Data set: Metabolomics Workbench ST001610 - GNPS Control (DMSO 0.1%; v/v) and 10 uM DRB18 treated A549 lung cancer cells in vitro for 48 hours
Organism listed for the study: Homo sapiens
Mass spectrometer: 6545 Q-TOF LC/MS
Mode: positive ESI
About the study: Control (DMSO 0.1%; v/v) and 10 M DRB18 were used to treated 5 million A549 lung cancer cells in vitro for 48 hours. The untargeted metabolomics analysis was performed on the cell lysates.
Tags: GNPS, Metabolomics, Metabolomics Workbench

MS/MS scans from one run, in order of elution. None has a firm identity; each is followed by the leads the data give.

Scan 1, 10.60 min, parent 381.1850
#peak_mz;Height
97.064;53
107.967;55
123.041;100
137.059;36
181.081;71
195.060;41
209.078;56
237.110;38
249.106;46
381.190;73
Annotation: No annotation.

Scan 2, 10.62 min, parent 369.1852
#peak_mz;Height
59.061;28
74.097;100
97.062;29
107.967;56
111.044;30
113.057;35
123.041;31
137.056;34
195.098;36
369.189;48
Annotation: By mass alone: 74.097 C4H12N+, 59.061 C2H7N2+.

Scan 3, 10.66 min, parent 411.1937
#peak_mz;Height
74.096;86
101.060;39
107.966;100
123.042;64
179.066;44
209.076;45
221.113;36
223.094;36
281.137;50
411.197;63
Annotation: By mass alone: 101.060 C5H9O2+, 74.096 C4H12N+.

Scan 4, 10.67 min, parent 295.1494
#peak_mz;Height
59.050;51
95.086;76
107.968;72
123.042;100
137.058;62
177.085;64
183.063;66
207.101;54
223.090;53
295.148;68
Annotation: By mass alone: 95.086 C7H11+.

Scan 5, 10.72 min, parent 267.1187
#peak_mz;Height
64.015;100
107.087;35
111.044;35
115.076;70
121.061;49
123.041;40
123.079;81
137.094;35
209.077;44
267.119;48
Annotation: By mass alone: 115.076 C6H11O2+.

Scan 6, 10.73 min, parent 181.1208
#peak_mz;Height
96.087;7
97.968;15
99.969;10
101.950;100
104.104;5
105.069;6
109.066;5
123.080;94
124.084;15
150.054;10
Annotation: Tentative composition C9H18NaO2+. Some main peaks are unassigned, so the spectrum may be mixed.

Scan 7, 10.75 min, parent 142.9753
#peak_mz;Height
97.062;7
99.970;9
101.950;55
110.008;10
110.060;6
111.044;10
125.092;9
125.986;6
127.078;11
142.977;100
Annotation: Precursor loses HNCO to 99.970.

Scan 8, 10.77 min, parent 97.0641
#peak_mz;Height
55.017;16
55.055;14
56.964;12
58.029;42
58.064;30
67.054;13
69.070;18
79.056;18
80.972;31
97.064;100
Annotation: Precursor loses CO to 69.070, CH2O to 67.054, C3H6 to 55.017. By mass alone: 69.070 C5H9+, 67.054 C5H7+, 55.055 C4H7+, 55.017 C3H3O+.

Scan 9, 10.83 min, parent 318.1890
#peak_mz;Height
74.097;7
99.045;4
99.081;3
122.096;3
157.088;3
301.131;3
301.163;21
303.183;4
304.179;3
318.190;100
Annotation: Formula candidates: C19H28NOS+ 0.48. By mass alone: 122.096 C8H12N+, 99.081 C6H11O+, 99.045 C5H7O2+, 74.097 C4H12N+.

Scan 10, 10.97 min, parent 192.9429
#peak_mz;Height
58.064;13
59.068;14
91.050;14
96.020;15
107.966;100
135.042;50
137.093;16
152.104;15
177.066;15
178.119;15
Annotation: No confident match or formula.

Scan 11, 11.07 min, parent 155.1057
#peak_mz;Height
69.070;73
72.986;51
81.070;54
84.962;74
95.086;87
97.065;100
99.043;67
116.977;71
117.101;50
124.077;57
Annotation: Precursor loses C4H8 to 99.043. By mass alone: 95.086 C7H11+, 81.070 C6H9+, 69.070 C5H9+.

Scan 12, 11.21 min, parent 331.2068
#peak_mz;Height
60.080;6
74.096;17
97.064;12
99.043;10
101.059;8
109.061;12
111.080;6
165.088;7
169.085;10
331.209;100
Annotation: By mass alone: 74.096 C4H12N+, 60.080 C3H10N+.

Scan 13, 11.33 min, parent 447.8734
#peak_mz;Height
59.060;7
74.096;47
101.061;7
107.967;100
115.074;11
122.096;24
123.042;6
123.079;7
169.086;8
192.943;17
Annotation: By mass alone: 122.096 C8H12N+, 74.096 C4H12N+, 59.060 C2H7N2+.

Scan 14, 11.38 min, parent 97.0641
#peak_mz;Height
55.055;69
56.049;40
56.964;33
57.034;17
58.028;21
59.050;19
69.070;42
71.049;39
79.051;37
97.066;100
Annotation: By mass alone: 69.070 C5H9+, 59.050 C3H7O+, 57.034 C3H5O+, 56.049 C3H6N+, 55.055 C4H7+.

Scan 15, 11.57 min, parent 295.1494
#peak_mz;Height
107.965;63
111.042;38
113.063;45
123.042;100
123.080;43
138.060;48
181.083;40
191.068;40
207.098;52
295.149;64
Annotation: Unassigned.
